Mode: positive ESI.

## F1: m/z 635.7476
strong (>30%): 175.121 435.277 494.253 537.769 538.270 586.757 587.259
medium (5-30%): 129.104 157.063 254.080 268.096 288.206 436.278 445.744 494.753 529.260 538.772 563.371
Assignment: Precursor loses H3PO4 to 537.769. Small ions: 129.104 C6H13N2O+. It comes off at 3.2 min.

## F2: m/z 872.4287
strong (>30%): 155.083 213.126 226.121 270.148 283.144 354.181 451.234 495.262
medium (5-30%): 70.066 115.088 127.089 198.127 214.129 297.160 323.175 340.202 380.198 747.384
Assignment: Small ions: 115.088 C5H11N2O+, 70.066 C4H8N+. It comes off at 3.2 min.

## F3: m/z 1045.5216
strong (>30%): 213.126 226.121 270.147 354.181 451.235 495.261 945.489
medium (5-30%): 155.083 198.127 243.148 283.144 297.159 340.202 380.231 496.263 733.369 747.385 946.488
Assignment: Not annotated. It comes off at 3.2 min.

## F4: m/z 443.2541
strong (>30%): 187.110 [C8H15N2O3+] 229.157
medium (5-30%): 70.067 [C4H8N+] 142.088 [C7H12NO2+] 230.161
weak (<5%): 72.082 127.088 [C6H11N2O+] 169.099 183.151 [C10H19N2O+] 188.113
Assignment: C20H35N4O7+; most likely C20H34N4O7 as [M+H]+. No structure assigned. This scan alone may not settle the call. It comes off at 3.2 min.

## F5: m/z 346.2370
strong (>30%): 187.146 [C9H19N2O2+]
medium (5-30%): 86.098 [C5H12N+] 101.073 [C4H9N2O+] 110.073 142.124 [C8H16NO+] 143.120 188.149
weak (<5%): 74.062 84.046 120.081 [C8H10N+] 126.129 129.101 169.133 176.119 245.188
Assignment: [M+H]+ of C16H31N3O5; a weak lead is Thr-Leu-Ile, CCC(C)C(NC(=O)C(CC(C)C)NC(=O)C(N)C(C)O)C(=O)O or something close to it. It comes off at 3.2 min.
Chance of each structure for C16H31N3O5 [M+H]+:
  Thr-Ile-Leu, CCC(C)C(NC(=O)C(N)C(C)O)C(=O)NC(CC(C)C)C(=O)O (10%)
  Thr-Ile-Ile, CCC(C)C(NC(=O)C(NC(=O)C(N)C(C)O)C(C)CC)C(=O)O (8%)
  Thr-Leu-Ile, CCC(C)C(NC(=O)C(CC(C)C)NC(=O)C(N)C(C)O)C(=O)O (5%)
  Thr-Leu-Leu, CC(C)CC(NC(=O)C(CC(C)C)NC(=O)C(N)C(C)O)C(=O)O (4%)
  something else (73%)

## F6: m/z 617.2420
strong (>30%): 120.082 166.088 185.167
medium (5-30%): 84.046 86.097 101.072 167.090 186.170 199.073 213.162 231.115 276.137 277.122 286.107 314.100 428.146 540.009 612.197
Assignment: Small ions: 101.072 C4H9N2O+, 86.097 C5H12N+, 84.046 C4H6NO+. Commonly read as 86.097 (leucine or isoleucine immonium), though other structures fit. It comes off at 3.2 min.

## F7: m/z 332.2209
strong (>30%): 86.098 [C5H12N+] 173.130 [C8H17N2O2+]
medium (5-30%): 87.057 128.109 [C7H14NO+] 136.077 [C8H10NO+] 174.134
weak (<5%): 70.066 84.083 110.071 [C5H8N3+] 120.081 [C8H10N+] 129.108 130.089 132.104 149.060
Assignment: [M+H]+ of C15H29N3O5; a weak lead is Ser-Ile-Leu, CCC(C)C(NC(=O)C(N)CO)C(=O)NC(CC(C)C)C(=O)O or something close to it. It comes off at 3.2 min.
Chance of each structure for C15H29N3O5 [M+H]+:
  Ser-Ile-Ile, CCC(C)C(NC(=O)C(NC(=O)C(N)CO)C(C)CC)C(=O)O (16%)
  Ser-Ile-Leu, CCC(C)C(NC(=O)C(N)CO)C(=O)NC(CC(C)C)C(=O)O (10%)
  Ser-Leu-Leu, CC(C)CC(NC(=O)C(CC(C)C)NC(=O)C(N)CO)C(=O)O (4%)
  Ser-Leu-Ile, CCC(C)C(NC(=O)C(CC(C)C)NC(=O)C(N)CO)C(=O)O (4%)
  something else (66%)

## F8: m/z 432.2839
strong (>30%): 136.077 [C8H10NO+] 192.104 [C11H14NO2+]
medium (5-30%): 89.061 [C4H9O2+] 119.051 [C8H7O+] 120.082 [C8H10N+] 133.087 [C6H13O3+] 137.080 166.088 [C9H12NO2+] 187.146 193.107 202.088 [C12H12NO2+] 237.126 [C17H17O+] 267.137
weak (<5%): 91.055 [C7H7+] 175.089 215.141 249.125 265.121
Assignment: Tentative composition C18H42NO10+. This scan alone may not settle the call. It comes off at 3.2 min.

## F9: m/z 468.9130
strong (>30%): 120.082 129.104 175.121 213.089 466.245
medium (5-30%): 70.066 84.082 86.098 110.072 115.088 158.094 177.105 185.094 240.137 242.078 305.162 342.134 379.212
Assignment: Small ions: 129.104 C6H13N2O+, 115.088 C5H11N2O+, 86.098 C5H12N+, 84.082 C5H10N+, 70.066 C4H8N+. Commonly read as 86.098 (leucine or isoleucine immonium), 84.082 (lysine or pipecolate immonium), 70.066 (proline immonium), though other structures fit. It comes off at 3.2 min.

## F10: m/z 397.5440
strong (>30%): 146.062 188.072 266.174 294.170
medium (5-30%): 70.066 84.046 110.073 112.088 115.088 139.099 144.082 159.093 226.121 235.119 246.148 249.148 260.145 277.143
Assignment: Small ions: 115.088 C5H11N2O+, 84.046 C4H6NO+, 70.066 C4H8N+. Commonly read as 84.046 (glutamate or glutamine fragment), 70.066 (proline immonium), though other structures fit. It comes off at 3.2 min.

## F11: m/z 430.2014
strong (>30%): 136.077 [C8H10NO+] 166.088 192.104
medium (5-30%): 110.071 [C5H8N3+] 120.082 [C8H10N+] 137.081 167.092 187.146 [C9H19N2O2+] 193.107 202.087 [C12H12NO2+] 215.141 [C10H19N2O3+] 221.132 [C17H17+] 237.126 249.125 [C13H17N2O3+] 267.136 [C13H19N2O4+]
weak (<5%): 74.061 [C3H8NO+] 174.091 [C11H12NO+] 230.082 [C13H12NO3+]
Assignment: [M+H]+ of C22H27N3O6; a weak lead is Tyr-Thr-Phe, CC(O)C(NC(=O)C(N)Cc1ccc(O)cc1)C(=O)NC(Cc1ccccc1)C(=O)O or something close to it. This scan alone may not settle the call. It comes off at 3.3 min.
Chance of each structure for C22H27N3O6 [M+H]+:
  Tyr-Thr-Phe, CC(O)C(NC(=O)C(N)Cc1ccc(O)cc1)C(=O)NC(Cc1ccccc1)C(=O)O (54%)
  something else (46%)

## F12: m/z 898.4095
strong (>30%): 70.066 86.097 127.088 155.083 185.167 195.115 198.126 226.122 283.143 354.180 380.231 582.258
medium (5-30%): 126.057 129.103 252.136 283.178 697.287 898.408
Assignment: Small ions: 86.097 C5H12N+, 70.066 C4H8N+. Commonly read as 86.097 (leucine or isoleucine immonium), 70.066 (proline immonium), though other structures fit. It comes off at 3.3 min.

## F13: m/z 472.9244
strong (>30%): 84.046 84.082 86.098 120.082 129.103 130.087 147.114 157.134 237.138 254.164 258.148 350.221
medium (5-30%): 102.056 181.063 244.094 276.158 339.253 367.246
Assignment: Small ions: 120.082 C8H10N+, 102.056 C4H8NO2+, 86.098 C5H12N+, 84.082 C5H10N+, 84.046 C4H6NO+. Commonly read as 120.082 (phenylalanine immonium), 86.098 (leucine or isoleucine immonium), 84.082 (lysine or pipecolate immonium), though other structures fit. It comes off at 3.3 min.

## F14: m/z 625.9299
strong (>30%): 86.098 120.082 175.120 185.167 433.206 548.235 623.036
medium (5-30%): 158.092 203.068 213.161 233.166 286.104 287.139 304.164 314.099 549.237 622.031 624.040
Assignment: Small ions: 86.098 C5H12N+. Commonly read as 86.098 (leucine or isoleucine immonium), though other structures fit. It comes off at 3.3 min.

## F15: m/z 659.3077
strong (>30%): 136.077 [C8H10NO+] 141.104 169.099 [C8H13N2O2+] 202.084 226.120 [C10H16N3O3+] 263.140 [C14H19N2O3+] 365.148 394.211
medium (5-30%): 155.083 249.161 [C14H21N2O2+] 252.135 [C12H18N3O3+] 310.179 323.174 349.189 407.231 504.283 585.307 [C29H41N6O7+ (C2H2O3 lost)] 656.344
Assignment: C31H43N6O10+; most likely C31H42N6O10 as [M+H]+. No structure assigned. It comes off at 3.3 min.
Chance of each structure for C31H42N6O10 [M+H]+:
  CC(C)CC(NC(=O)C(Cc1ccc(O)cc1)NC(=O)C(CC(N)=O)NC(=O)C(N)CO)C(=O)NC(Cc1ccc(O)cc1)C(=O)O (in silico) (11%)
  something else (89%)

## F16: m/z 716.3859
strong (>30%): 167.083 [C8H11N2O2+] 185.093 [C8H13N2O3+] 280.168 298.178 365.148 383.158 411.263 478.232 496.243 500.310 514.253 [C22H36N5O9+] 627.337 [C28H47N6O10+ (C3H7NO2 lost)]
medium (5-30%): 157.098 [C7H13N2O2+] 383.268 401.169 468.248 497.246 609.327 [C28H45N6O9+]
Assignment: C31H54N7O12+; most likely C31H53N7O12 as [M+H]+. No structure assigned. It comes off at 3.4 min.

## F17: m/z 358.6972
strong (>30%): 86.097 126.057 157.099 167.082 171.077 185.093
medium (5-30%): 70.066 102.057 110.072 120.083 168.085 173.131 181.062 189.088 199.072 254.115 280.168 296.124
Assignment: Small ions: 126.057 C6H8NO2+, 102.057 C4H8NO2+, 86.097 C5H12N+, 70.066 C4H8N+. Commonly read as 86.097 (leucine or isoleucine immonium), 70.066 (proline immonium), though other structures fit. It comes off at 3.4 min.

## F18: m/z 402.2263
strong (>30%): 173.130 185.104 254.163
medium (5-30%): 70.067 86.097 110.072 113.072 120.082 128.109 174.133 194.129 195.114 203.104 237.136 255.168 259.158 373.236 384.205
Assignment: Small ions: 128.109 C7H14NO+, 113.072 C5H9N2O+, 86.097 C5H12N+, 70.067 C4H8N+. Commonly read as 86.097 (leucine or isoleucine immonium), 70.067 (proline immonium), though other structures fit. It comes off at 3.4 min.

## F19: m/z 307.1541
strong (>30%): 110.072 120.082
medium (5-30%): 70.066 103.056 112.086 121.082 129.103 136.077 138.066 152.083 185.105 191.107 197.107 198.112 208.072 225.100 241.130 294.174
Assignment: Small ions: 70.066 C4H8N+. It comes off at 3.4 min.

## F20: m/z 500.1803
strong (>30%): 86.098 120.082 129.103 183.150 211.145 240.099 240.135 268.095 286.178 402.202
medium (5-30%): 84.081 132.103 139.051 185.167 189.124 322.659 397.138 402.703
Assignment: Precursor loses H3PO4 to 402.202. Small ions: 120.082 C8H10N+, 86.098 C5H12N+, 84.081 C5H10N+. Commonly read as 120.082 (phenylalanine immonium), 86.098 (leucine or isoleucine immonium), 84.081 (lysine or pipecolate immonium), though other structures fit. It comes off at 3.4 min.

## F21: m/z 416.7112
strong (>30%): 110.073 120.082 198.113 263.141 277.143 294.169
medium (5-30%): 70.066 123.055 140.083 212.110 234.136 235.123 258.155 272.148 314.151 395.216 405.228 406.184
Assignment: Small ions: 70.066 C4H8N+. Commonly read as 70.066 (proline immonium), though other structures fit. It comes off at 3.4 min.

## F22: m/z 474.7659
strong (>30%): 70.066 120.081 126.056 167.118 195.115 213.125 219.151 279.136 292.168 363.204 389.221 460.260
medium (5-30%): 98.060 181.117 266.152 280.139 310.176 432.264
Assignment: Small ions: 120.081 C8H10N+, 70.066 C4H8N+. Commonly read as 120.081 (phenylalanine immonium), 70.066 (proline immonium), though other structures fit. It comes off at 3.4 min.

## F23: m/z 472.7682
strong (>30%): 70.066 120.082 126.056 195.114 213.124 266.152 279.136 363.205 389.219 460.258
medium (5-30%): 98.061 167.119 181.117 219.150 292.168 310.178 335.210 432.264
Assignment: Small ions: 126.056 C6H8NO2+, 120.082 C8H10N+, 70.066 C4H8N+. Commonly read as 120.082 (phenylalanine immonium), 70.066 (proline immonium), though other structures fit. It comes off at 3.4 min.

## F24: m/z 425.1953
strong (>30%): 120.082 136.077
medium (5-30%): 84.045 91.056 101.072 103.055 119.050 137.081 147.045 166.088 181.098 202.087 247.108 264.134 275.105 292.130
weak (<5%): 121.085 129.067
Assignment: Small ions: 120.082 C8H10N+, 101.072 C4H9N2O+, 84.045 C4H6NO+. Commonly read as 120.082 (phenylalanine immonium), though other structures fit. It comes off at 3.5 min.

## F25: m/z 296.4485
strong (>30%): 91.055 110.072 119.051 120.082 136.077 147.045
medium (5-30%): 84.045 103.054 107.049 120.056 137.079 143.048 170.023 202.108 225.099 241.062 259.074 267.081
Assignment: Small ions: 91.055 C7H7+, 84.045 C4H6NO+. Commonly read as 91.055 (benzyl or tropylium), though other structures fit. It comes off at 3.5 min.

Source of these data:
Source: Homo sapiens
Mass spectrometer: maXis
Material: saliva
Extract: methanol
Time: time point 7
Title: SEED - Saliva Metabolomics
